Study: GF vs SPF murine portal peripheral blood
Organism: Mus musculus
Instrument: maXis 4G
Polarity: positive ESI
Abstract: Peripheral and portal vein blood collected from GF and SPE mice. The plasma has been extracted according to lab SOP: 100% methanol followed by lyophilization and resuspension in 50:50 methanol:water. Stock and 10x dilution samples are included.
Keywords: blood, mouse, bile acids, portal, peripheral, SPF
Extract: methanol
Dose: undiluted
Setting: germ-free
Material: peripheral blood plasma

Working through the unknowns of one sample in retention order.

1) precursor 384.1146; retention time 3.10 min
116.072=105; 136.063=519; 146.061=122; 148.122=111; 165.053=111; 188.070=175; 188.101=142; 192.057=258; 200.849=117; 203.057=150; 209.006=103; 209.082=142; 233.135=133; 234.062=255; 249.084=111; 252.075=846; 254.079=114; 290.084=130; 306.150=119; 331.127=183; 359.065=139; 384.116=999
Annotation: Tentatively S-N6-succinyladenosine, O=C(O)CC(Nc1ncnc2c1ncn2C1OC(CO)C(O)C1O)C(=O)O (C14H17N5O8, [M+H]+). Estimated probability 0.53.
Possible structures for C14H17N5O8 [M+H]+ (probability): S-N6-succinyladenosine, O=C(O)CC(Nc1ncnc2c1ncn2C1OC(CO)C(O)C1O)C(=O)O: 53% | Nc1nc2c(c(=O)[nH]1)n(CC=CC(=O)O)c(=O)n2C1OC(CO)C(O)C1O: 8% | none of these: 39%
Assigned peaks: 116.072 C5H10NO2+ | 136.063 C5H6N5+ | 146.061 C9H8NO+ | 188.070 C9H8N4O+• | 209.006 C4H5N2O8+ | 209.082 C11H13O4+ | 234.062 C8H12NO7+ | 249.084 C7H13N4O6+ | 252.075 C9H10N5O4+ | 384.116 precursor

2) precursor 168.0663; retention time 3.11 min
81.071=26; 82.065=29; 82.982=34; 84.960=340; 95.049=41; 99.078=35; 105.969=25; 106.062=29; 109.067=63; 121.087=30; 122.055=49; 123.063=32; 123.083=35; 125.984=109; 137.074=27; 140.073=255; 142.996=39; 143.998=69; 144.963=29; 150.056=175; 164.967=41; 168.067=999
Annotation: Losses from the precursor: H2O to 150.056, CO to 140.073. Low-mass fragments fit 82.065 C5H8N+, 81.071 C6H9+. No formula scored well. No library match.

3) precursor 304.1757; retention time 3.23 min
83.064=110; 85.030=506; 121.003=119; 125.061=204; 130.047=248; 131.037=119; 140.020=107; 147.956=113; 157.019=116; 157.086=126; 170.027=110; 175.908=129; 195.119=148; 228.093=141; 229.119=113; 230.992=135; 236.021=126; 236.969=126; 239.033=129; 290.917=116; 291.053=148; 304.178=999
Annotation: Low-mass fragments fit 125.061 C7H9O2+. No formula scored well. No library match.

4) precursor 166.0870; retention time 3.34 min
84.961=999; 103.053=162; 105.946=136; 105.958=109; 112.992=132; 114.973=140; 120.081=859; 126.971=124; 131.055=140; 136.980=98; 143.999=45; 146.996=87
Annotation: Tentative composition C9H12NO2+. Possibly formed in the source. Much of the strong signal is not assigned to this ion.

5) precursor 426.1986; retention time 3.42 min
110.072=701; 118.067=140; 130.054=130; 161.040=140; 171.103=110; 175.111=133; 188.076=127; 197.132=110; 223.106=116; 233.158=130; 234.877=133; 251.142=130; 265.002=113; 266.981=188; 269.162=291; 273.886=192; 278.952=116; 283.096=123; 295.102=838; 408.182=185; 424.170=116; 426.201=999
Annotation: Low-mass fragments fit 171.103 C9H15O3+, 110.072 C5H8N3+. No formula scored well. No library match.

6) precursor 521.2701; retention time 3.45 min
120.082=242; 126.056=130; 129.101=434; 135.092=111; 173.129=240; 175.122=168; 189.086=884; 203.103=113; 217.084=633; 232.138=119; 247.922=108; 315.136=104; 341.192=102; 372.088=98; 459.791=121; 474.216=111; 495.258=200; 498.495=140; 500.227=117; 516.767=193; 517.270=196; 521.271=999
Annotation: Low-mass fragments fit 135.092 C8H11N2+, 126.056 C6H8NO2+, 120.082 C8H10N+. No formula scored well. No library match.

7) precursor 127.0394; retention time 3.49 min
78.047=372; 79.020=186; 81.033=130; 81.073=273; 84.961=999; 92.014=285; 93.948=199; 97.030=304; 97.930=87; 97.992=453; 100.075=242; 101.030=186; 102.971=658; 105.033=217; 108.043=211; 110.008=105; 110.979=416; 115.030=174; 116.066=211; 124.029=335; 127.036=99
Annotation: Losses from the precursor: CH2O to 97.030. Low-mass fragments fit 97.030 C5H5O2+. No formula scored well. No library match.

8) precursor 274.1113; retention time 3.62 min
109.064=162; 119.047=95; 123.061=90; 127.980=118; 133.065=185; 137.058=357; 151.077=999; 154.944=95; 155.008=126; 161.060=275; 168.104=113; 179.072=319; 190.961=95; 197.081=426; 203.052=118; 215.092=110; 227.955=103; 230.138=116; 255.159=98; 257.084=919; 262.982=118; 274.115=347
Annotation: Low-mass fragments fit 151.077 C9H11O2+. No formula scored well. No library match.

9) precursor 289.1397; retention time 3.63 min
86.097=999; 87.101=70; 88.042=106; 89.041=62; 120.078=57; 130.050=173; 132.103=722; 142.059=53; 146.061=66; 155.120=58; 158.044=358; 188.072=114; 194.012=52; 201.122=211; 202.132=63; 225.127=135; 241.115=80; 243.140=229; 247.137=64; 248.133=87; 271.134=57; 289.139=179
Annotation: Likely formula C12H20N2O6 ([M+H]+, ion C12H21N2O6+). Estimated probability 0.85.
Assigned peaks: 86.097 C5H12N+ | 130.050 C5H8NO3+ | 132.103 C6H14NO2+ | 146.061 C9H8NO+ | 155.120 C8H15N2O+ | 188.072 C11H10NO2+ | 289.139 precursor

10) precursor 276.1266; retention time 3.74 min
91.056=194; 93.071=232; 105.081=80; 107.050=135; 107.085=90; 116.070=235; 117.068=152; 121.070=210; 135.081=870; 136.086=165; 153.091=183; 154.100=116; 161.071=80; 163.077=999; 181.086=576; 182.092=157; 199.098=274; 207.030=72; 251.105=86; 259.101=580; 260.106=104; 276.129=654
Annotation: Likely formula C12H18O4S ([M+NH4]+, ion C12H22NO4S+). Estimated probability 0.90.
Assigned peaks: 93.071 C7H9+ | 107.050 C7H7O+ | 135.081 C9H11O+ | 153.091 C9H13O2+ | 163.077 C10H11O2+ | 181.086 C10H13O3+ | 199.098 C10H15O4+ | 259.101 C12H19O4S+ | 276.129 precursor

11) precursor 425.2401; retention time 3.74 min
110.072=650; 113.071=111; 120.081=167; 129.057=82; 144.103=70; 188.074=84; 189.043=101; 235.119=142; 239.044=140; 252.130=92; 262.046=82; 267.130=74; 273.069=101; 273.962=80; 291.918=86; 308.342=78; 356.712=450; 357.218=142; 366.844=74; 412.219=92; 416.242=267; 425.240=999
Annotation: Low-mass fragments fit 144.103 C7H14NO2+, 120.081 C8H10N+, 113.071 C5H9N2O+, 110.072 C5H8N3+. No formula scored well. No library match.

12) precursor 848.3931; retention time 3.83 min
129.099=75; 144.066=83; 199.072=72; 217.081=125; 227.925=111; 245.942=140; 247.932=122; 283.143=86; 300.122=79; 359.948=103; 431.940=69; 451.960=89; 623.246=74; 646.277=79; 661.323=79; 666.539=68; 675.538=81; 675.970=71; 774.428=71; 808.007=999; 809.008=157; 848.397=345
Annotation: Low-mass fragments fit 144.066 C6H10NO3+. No formula scored well. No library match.

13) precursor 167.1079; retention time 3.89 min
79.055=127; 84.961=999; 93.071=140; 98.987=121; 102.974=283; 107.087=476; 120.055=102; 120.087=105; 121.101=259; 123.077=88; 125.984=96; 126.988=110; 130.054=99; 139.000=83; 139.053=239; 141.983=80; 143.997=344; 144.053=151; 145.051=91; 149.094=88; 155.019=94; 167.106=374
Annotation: Losses from the precursor: C2H4O2 to 107.087. Low-mass fragments fit 93.071 C7H9+, 79.055 C6H7+. No formula scored well. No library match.

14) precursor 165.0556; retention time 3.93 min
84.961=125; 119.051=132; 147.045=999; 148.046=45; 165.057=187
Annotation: Losses from the precursor: H2O to 147.045, CH2O2 to 119.051. No formula scored well. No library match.

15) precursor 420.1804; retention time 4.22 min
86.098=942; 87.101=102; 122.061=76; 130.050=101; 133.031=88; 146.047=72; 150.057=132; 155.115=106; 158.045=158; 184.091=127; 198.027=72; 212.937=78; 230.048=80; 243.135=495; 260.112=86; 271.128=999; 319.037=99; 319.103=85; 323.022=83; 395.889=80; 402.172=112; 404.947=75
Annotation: Tentative composition C17H30N3O7S+. Estimated probability 0.58.
Possible structures for C17H29N3O7S [M+H]+ (probability): CCC(C)C(NC(=O)CNC(=O)CCC(=O)O)C(=O)NC(CCSC)C(=O)O (in silico): 5% | CSCCC(NC=O)C(=O)NC(CC(C)C)C(=O)NC(CCC(=O)O)C(=O)O: 5% | CCC(C)C(NC(=O)C(CCC(=O)O)NC=O)C(=O)NC(CCSC)C(=O)O (in silico): 4% | none of these: 86%
Assigned peaks: 86.098 C5H12N+ | 122.061 C7H8NO+ | 130.050 C5H8NO3+ | 158.045 C6H8NO4+ | 184.091 C8H14N3S+ | 243.135 C11H19N2O4+ | 260.112 C15H18NOS+ | 271.128 C16H19N2S+ | 402.172 C17H28N3O6S+

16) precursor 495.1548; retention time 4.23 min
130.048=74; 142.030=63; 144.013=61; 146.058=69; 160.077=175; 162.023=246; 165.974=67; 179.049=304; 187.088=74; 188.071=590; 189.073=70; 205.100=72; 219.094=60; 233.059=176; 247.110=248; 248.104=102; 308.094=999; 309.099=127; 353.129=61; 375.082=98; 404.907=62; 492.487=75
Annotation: Tentative composition C21H27N4O8S+. Estimated probability 0.54.
Assigned peaks: 144.013 C5H6NO2S+ | 160.077 C10H10NO+ | 162.023 C5H8NO3S+ | 187.088 C11H11N2O+ | 188.071 C11H10NO2+ | 247.110 C13H15N2O3+ | 248.104 C12H14N3O3+

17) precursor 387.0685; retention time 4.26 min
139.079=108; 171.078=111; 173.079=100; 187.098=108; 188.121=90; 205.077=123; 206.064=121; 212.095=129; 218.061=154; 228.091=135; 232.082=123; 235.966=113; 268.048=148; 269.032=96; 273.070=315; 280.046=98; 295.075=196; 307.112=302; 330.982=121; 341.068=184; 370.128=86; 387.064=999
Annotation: Tentative formulas, best first: C15H19N2O6S2+ 0.12. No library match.

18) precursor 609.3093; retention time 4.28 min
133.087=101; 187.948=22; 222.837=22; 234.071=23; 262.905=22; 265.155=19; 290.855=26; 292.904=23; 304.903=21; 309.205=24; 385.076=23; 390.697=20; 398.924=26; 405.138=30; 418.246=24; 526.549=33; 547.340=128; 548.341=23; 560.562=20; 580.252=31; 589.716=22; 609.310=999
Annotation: Ion formula C26H50NaO14+; adduct and structure open. Another ion of the same compound would help confirm this.

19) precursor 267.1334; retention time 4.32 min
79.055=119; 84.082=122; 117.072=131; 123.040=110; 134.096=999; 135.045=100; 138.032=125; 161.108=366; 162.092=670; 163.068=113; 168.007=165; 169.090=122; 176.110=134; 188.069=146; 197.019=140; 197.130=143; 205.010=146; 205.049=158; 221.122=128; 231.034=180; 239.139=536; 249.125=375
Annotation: Losses from the precursor: H2O to 249.125, CO to 239.139. Low-mass fragments fit 161.108 C10H13N2+, 84.082 C5H10N+, 79.055 C6H7+. No formula scored well. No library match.

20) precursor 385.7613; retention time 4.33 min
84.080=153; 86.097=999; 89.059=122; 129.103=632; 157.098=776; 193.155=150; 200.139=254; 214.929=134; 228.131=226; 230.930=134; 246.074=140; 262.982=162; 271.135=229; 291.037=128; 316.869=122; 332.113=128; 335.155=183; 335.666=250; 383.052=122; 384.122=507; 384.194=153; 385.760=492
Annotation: Low-mass fragments fit 157.098 C7H13N2O2+, 129.103 C6H13N2O+, 86.097 C5H12N+. No formula scored well. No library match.

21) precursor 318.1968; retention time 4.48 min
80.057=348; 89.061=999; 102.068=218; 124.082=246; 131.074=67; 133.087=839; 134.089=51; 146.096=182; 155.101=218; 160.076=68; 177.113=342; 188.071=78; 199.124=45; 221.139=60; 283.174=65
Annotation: Low-mass fragments fit 89.061 C4H9O2+. No formula scored well. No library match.

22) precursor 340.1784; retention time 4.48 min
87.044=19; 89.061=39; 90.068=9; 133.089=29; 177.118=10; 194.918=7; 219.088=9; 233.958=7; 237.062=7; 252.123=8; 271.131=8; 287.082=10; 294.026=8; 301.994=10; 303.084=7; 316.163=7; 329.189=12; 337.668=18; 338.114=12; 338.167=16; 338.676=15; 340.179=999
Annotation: Low-mass fragments fit 89.061 C4H9O2+, 87.044 C4H7O2+. No formula scored well. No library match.
